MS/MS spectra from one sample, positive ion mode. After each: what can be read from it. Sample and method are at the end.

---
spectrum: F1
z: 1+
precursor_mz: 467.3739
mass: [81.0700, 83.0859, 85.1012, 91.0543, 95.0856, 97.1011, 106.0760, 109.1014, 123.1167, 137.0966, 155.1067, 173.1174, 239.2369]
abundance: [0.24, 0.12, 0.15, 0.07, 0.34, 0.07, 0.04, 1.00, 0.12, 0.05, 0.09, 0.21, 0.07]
annotation: ["C6H9+", "C6H11+", "C6H13+", "C7H7+", "C7H11+", "C7H13+", null, "C8H13+", "C9H15+", "C9H13O+", "C9H15O2+", "C9H17O3+", "C16H31O+"]
Call: Ion formula probably C28H51O5+. Retention 8.9 min.

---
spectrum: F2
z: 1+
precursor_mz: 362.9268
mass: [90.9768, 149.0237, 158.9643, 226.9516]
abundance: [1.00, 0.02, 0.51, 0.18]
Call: Likely salt cluster ion: C5H5O10Na6+. Retention 8.9 min.

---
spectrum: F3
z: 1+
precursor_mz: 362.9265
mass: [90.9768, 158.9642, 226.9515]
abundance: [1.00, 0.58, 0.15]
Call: Likely salt cluster ion: C5H5O10Na6+. Retention 9.3 min.

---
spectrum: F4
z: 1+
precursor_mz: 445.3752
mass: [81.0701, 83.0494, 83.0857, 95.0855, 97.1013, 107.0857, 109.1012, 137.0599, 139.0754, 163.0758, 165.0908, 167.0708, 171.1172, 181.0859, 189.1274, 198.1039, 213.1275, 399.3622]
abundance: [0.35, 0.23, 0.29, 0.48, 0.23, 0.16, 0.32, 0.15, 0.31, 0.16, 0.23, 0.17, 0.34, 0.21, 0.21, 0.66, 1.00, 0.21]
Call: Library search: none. Tentative formulas, best first: C23H49N4O4+, score 0.12. Low-mass fragments fit 171.1172 C13H15+, 167.0708 C9H11O3+, 109.1012 C8H13+, 107.0857 C8H11+, 97.1013 C7H13+, 95.0855 C7H11+, 83.0857 C6H11+, 83.0494 C5H7O+, 81.0701 C6H9+. Retention 9.2 min.

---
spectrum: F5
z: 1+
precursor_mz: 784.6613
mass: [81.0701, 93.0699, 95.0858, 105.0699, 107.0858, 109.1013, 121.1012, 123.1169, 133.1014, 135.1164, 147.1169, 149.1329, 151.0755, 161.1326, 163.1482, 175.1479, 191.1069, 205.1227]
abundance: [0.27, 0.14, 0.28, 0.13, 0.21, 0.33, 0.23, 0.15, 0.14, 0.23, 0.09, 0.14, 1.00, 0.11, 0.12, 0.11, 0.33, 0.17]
annotation: ["C6H9+", "C7H9+", "C7H11+", "C8H9+", "C8H11+", "C8H13+", "C9H13+", "C9H15+", "C10H13+", "C10H15+", "C11H15+", "C11H17+", "C9H11O2+", "C12H17+", "C12H19+", "C13H19+", "C12H15O2+", "C13H17O2+"]
Call: Ion formula probably C53H86NO3+. Retention 8.8 min.

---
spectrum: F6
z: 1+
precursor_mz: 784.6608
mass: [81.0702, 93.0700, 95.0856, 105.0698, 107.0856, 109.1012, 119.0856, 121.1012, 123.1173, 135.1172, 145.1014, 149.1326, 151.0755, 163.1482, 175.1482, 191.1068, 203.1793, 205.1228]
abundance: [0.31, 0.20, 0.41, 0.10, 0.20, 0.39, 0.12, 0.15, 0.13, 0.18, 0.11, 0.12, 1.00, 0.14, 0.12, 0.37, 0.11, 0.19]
annotation: ["C6H9+", "C7H9+", "C7H11+", "C8H9+", "C8H11+", "C8H13+", "C9H11+", "C9H13+", "C9H15+", "C10H15+", "C11H13+", "C11H17+", "C9H11O2+", "C12H19+", "C13H19+", "C12H15O2+", "C15H23+", "C13H17O2+"]
Call: Ion formula probably C53H86NO3+. Retention 9.0 min.

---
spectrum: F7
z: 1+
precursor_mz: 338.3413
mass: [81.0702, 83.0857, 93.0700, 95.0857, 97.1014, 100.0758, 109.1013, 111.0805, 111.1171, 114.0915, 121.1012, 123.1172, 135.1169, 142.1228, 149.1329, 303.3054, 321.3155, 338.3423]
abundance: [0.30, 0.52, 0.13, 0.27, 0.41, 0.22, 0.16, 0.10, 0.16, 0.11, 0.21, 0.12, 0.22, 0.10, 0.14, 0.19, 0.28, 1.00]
annotation: ["C6H9+", "C6H11+", "C7H9+", "C7H11+", "C7H13+", "C5H10NO+", "C8H13+", "C7H11O+", "C8H15+", "C6H12NO+", "C9H13+", "C9H15+", "C10H15+", "C8H16NO+", "C11H17+", "C22H39+ (H2O + NH3 lost)", "C22H41O+ (NH3 lost)", "C22H44NO+ (precursor)"]
Call: Ion C22H44NO+, likely [M+H]+ of C22H43NO; structure open. Retention 9.0 min.

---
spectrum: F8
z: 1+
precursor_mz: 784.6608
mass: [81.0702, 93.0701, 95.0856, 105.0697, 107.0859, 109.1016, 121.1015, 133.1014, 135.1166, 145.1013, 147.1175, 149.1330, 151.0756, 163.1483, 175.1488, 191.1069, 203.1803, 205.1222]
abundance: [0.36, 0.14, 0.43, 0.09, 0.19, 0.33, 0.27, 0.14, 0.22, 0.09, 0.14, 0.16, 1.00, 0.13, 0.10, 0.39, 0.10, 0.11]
annotation: ["C6H9+", "C7H9+", "C7H11+", "C8H9+", "C8H11+", "C8H13+", "C9H13+", "C10H13+", "C10H15+", "C11H13+", "C11H15+", "C11H17+", "C9H11O2+", "C12H19+", "C13H19+", "C12H15O2+", "C15H23+", "C13H17O2+"]
Call: Ion formula probably C53H86NO3+. Retention 8.9 min.

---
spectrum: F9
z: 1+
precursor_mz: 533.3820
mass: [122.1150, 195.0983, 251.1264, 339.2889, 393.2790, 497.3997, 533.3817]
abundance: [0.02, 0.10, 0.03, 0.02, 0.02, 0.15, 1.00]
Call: Composition C30H54NaO6+; not identified further. This ion alone may not settle the call. Retention 8.9 min.

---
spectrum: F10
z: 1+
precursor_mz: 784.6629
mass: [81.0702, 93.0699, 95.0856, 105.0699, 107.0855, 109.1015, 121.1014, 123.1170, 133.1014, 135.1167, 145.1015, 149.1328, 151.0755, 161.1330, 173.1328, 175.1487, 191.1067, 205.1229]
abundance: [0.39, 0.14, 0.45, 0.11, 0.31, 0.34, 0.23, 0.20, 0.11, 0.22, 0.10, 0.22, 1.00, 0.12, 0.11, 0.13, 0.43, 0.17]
annotation: ["C6H9+", "C7H9+", "C7H11+", "C8H9+", "C8H11+", "C8H13+", "C9H13+", "C9H15+", "C10H13+", "C10H15+", "C11H13+", "C11H17+", "C9H11O2+", "C12H17+", "C13H17+", "C13H19+", "C12H15O2+", "C13H17O2+"]
Call: Ion formula probably C53H86NO3+. Retention 8.9 min.

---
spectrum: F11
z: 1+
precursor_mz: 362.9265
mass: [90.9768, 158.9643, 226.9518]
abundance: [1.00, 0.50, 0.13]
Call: Likely salt cluster ion: C5H5O10Na6+. Retention 9.7 min.

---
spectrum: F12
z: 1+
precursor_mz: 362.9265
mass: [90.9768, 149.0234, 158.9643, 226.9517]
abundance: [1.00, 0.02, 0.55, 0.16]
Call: Likely salt cluster ion: C5H5O10Na6+. Retention 8.8 min.

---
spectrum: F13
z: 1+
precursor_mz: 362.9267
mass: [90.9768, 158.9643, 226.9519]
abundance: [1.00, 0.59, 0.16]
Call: Likely salt cluster ion: C5H5O10Na6+. Retention 9.2 min.

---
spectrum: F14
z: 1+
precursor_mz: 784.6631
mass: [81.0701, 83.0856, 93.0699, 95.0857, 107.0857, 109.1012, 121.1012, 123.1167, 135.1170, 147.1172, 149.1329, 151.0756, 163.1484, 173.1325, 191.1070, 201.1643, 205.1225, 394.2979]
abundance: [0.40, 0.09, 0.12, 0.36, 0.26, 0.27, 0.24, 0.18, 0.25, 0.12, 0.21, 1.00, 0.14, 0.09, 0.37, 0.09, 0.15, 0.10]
annotation: ["C6H9+", "C6H11+", "C7H9+", "C7H11+", "C8H11+", "C8H13+", "C9H13+", "C9H15+", "C10H15+", "C11H15+", "C11H17+", "C9H11O2+", "C12H19+", "C13H17+", "C12H15O2+", "C15H21+", "C13H17O2+", null]
Call: Ion formula probably C53H86NO3+. Retention 9.0 min.

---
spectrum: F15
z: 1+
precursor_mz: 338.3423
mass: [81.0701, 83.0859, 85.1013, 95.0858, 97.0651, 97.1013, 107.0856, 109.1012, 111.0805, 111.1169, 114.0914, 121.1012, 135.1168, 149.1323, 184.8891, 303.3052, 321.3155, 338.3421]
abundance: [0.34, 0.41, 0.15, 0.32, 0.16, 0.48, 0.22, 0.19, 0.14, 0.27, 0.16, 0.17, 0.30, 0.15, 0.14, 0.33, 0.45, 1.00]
annotation: ["C6H9+", "C6H11+", "C6H13+", "C7H11+", "C6H9O+", "C7H13+", "C8H11+", "C8H13+", "C7H11O+", "C8H15+", "C6H12NO+", "C9H13+", "C10H15+", "C11H17+", null, "C22H39+ (H2O + NH3 lost)", "C22H41O+ (NH3 lost)", "C22H44NO+ (precursor)"]
Call: Ion C22H44NO+, likely [M+H]+ of C22H43NO; structure open. Retention 9.2 min.

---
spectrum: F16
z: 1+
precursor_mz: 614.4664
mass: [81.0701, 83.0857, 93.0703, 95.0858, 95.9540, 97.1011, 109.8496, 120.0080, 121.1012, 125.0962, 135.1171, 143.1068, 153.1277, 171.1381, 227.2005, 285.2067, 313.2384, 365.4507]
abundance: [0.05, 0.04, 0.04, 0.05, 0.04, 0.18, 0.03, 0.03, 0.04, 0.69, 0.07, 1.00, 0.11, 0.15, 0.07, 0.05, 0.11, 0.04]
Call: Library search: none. No confident formula. Low-mass fragments fit 171.1381 C10H19O2+, 153.1277 C10H17O+, 143.1068 C8H15O2+, 135.1171 C10H15+, 125.0962 C8H13O+, 97.1011 C7H13+. Retention 9.3 min.

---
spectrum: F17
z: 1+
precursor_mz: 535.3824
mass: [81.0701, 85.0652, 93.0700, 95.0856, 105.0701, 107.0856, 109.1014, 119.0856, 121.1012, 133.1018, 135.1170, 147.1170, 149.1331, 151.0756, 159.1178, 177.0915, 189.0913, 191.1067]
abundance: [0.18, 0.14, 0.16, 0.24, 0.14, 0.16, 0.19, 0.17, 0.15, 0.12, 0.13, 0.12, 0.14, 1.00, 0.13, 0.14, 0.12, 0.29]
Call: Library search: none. Tentative formulas, best first: C28H55O9+, score 0.59. Top candidate: [M+H]+ of C28H54O9. Under C28H55O9+: fragment formulas: 191.1067 C12H15O2+, 189.0913 C12H13O2+, 177.0915 C11H13O2+, 159.1178 C12H15+, 151.0756 C9H11O2+, 149.1331 C11H17+, 147.1170 C11H15+, 135.1170 C10H15+, 133.1018 C10H13+, 121.1012 C9H13+, 119.0856 C9H11+, 109.1014 C8H13+, 107.0856 C8H11+, 105.0701 C8H9+, 95.0856 C7H11+, 93.0700 C7H9+, 85.0652 C5H9O+, 81.0701 C6H9+. Retention 9.4 min.

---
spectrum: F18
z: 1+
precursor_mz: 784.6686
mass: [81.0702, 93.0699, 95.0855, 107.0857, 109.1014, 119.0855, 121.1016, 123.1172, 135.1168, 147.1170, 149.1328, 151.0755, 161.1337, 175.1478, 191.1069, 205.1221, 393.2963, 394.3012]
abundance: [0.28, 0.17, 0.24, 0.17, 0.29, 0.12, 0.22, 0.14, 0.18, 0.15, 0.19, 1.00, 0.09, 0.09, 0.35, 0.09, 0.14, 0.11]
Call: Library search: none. No confident formula. Low-mass fragments fit 149.1328 C11H17+, 147.1170 C11H15+, 135.1168 C10H15+, 123.1172 C9H15+, 121.1016 C9H13+, 119.0855 C9H11+, 109.1014 C8H13+, 107.0857 C8H11+, 95.0855 C7H11+, 93.0699 C7H9+, 81.0702 C6H9+. Retention 9.0 min.

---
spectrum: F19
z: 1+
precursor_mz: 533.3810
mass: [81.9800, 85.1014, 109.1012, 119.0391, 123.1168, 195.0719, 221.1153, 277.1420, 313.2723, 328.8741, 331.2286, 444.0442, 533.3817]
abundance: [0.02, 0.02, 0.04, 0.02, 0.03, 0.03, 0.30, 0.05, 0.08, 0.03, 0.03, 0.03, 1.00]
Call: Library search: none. No confident formula. Low-mass fragments fit 123.1168 C9H15+, 109.1012 C8H13+, 85.1014 C6H13+. Retention 9.1 min.

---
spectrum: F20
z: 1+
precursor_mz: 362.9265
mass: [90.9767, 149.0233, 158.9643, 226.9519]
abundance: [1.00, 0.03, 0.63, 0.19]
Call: Likely salt cluster ion: C5H5O10Na6+. Retention 9.1 min.

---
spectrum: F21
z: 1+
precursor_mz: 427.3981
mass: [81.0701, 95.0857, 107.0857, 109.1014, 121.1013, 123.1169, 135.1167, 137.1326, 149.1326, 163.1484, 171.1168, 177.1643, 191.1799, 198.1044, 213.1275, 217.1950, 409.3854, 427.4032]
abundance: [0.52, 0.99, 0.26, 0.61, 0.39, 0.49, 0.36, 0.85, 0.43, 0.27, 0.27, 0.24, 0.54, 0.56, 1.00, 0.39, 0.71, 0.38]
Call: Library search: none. Tentative formulas, best first: C27H55OS+, score 0.29. Low-mass fragments fit 171.1168 C13H15+, 163.1484 C12H19+, 149.1326 C11H17+, 137.1326 C10H17+, 135.1167 C10H15+, 123.1169 C9H15+, 121.1013 C9H13+, 109.1014 C8H13+, 107.0857 C8H11+, 95.0857 C7H11+, 81.0701 C6H9+. Retention 9.2 min.

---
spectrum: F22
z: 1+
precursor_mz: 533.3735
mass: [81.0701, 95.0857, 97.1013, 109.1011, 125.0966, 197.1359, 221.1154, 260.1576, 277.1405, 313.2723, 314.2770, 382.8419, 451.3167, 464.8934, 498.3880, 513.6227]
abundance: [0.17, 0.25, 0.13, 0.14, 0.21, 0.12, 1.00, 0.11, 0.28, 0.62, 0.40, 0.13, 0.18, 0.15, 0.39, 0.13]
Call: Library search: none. No confident formula. Low-mass fragments fit 125.0966 C8H13O+, 109.1011 C8H13+, 97.1013 C7H13+, 95.0857 C7H11+, 81.0701 C6H9+. Retention 9.2 min.

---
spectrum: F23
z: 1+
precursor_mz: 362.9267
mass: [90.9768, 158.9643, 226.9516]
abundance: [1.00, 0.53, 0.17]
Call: Likely inorganic or metal-containing ion. Retention 9.4 min.

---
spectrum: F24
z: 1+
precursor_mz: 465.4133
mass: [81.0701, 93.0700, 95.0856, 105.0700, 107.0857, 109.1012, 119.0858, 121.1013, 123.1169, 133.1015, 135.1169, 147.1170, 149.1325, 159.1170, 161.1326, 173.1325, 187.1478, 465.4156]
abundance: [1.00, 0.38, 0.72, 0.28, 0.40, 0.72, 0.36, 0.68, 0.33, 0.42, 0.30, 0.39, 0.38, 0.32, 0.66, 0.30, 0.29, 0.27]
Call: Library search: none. Tentative formulas, best first: C30H57OS+, score 0.73. Under C30H57OS+: peaks explained: 187.1478 C14H19+, 173.1325 C13H17+, 161.1326 C12H17+, 159.1170 C12H15+, 149.1325 C11H17+, 147.1170 C11H15+, 135.1169 C10H15+, 133.1015 C10H13+, 123.1169 C9H15+, 121.1013 C9H13+, 119.0858 C9H11+, 109.1012 C8H13+, 107.0857 C8H11+, 105.0700 C8H9+, 95.0856 C7H11+, 93.0700 C7H9+, 81.0701 C6H9+. Retention 9.6 min.

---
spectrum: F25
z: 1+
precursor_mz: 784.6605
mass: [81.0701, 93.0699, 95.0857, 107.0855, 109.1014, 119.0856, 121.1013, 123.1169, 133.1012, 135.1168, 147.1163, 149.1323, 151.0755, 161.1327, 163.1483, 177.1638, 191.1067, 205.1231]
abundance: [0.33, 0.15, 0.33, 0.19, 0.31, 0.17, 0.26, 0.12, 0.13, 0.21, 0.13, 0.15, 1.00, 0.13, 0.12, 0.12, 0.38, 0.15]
annotation: ["C6H9+", "C7H9+", "C7H11+", "C8H11+", "C8H13+", "C9H11+", "C9H13+", "C9H15+", "C10H13+", "C10H15+", "C11H15+", "C11H17+", "C9H11O2+", "C12H17+", "C12H19+", "C13H21+", "C12H15O2+", "C13H17O2+"]
Call: Ion formula probably C53H86NO3+. Retention 8.9 min.

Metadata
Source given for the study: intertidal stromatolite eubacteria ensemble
Instrument: Q Exactive
Preparation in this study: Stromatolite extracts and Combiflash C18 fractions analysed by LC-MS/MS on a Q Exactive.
Setting: intertidal pool
Title: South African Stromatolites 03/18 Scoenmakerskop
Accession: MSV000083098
